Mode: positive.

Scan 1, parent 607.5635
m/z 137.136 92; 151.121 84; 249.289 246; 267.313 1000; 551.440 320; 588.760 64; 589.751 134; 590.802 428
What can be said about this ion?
Composition C39H75O4+; not identified further. This scan alone may not settle the call. Eluted at 65.1 min.

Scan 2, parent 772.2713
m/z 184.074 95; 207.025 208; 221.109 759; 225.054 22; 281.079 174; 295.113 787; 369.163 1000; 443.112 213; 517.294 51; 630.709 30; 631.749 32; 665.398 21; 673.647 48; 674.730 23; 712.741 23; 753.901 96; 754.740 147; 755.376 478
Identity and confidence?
Reads as siloxane background ion. This scan alone may not settle the call. Eluted at 65.1 min.

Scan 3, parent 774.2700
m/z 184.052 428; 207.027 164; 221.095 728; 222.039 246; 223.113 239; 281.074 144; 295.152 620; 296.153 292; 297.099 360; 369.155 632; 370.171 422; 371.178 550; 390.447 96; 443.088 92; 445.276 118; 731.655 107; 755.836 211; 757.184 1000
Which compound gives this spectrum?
Reads as siloxane background ion. This scan alone may not settle the call. Eluted at 65.2 min.

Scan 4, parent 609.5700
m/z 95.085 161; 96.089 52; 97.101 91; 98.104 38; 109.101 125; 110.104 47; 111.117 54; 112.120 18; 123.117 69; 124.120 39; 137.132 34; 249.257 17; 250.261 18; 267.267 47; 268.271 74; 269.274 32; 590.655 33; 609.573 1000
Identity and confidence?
Candidate ion formulas, none certain: C41H73N2O+ (55% of fragment height). By mass alone: 137.132 C10H17+, 123.117 C9H15+, 111.117 C8H15+, 109.101 C8H13+, 97.101 C7H13+, 95.085 C7H11+. Eluted at 65.2 min.

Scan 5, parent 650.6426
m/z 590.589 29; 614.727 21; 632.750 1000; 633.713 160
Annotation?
Tentative composition C42H84NO3+. Eluted at 65.5 min.

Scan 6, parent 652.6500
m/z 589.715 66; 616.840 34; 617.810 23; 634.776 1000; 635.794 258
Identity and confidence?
Tentative composition C42H84NO3+. The selected precursor is its M+2 isotope peak. Eluted at 65.5 min.

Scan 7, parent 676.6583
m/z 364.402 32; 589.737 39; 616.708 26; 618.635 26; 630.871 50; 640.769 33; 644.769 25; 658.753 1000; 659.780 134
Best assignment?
Tentative composition C44H86NO3+. This ion alone may not settle the call. Eluted at 65.5 min.

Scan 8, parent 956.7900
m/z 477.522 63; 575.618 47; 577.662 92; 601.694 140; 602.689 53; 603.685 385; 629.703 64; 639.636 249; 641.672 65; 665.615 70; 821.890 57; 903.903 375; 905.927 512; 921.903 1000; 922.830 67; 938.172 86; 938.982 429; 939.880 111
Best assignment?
Tentative composition C57H107NNaO8+. This ion alone may not settle the call. Some main peaks are unassigned, so the spectrum may be mixed. Eluted at 65.6 min.

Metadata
Source: Mus musculus; MERS coronavirus
MS platform: LTQ Orbitrap Velos
Dose: 5x10^6 pfu
Strain: C57BL/6J-hDPP4
Material: lung
Treatment: icMERS-CoV MA1 infection, 5x10^6 pfu
Time: day 4
Method: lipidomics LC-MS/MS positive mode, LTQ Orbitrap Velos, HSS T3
Data set: Mouse lung lipidome response to an icMERS coronavirus MM001
